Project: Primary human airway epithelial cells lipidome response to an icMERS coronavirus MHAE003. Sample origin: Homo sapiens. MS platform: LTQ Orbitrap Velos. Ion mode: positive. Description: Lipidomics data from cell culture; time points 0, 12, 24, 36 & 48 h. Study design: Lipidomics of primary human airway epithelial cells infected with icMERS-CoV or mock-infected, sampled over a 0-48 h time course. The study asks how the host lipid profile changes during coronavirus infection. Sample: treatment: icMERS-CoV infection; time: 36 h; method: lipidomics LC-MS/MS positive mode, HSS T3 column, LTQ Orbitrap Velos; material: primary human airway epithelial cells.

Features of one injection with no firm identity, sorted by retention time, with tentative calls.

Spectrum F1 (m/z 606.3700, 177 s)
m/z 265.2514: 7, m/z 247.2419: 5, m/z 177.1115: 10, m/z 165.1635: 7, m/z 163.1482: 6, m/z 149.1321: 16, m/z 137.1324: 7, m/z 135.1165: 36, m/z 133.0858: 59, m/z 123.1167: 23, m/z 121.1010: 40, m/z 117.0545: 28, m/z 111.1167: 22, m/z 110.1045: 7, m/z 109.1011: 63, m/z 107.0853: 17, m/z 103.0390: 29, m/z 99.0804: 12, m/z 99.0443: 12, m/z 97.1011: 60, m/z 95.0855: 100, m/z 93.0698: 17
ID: Low-mass fragments fit 165.1635 C12H21+, 163.1482 C12H19+, 149.1321 C11H17+, 137.1324 C10H17+, 135.1165 C10H15+, 123.1167 C9H15+, 121.1010 C9H13+, 117.0545 C5H9O3+, 111.1167 C8H15+, 109.1011 C8H13+, 107.0853 C8H11+, 103.0390 C4H7O3+, 97.1011 C7H13+, 95.0855 C7H11+, 93.0698 C7H9+.

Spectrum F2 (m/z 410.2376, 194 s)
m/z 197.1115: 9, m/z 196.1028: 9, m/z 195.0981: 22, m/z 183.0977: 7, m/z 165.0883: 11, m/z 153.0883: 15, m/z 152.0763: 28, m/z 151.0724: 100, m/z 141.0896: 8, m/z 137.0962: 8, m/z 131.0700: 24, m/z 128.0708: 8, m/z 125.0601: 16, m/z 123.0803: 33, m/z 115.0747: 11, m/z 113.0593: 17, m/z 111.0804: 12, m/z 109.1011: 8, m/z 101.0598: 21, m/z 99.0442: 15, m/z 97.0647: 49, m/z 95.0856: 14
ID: Low-mass fragments fit 125.0601 C7H9O2+, 109.1011 C8H13+, 95.0856 C7H11+.

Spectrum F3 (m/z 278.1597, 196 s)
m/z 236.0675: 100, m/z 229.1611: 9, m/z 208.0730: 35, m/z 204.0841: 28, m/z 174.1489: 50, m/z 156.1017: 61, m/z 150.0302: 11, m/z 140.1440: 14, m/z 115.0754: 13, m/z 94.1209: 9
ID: Tentative composition C12H24NO6+. This ion alone may not settle the call.
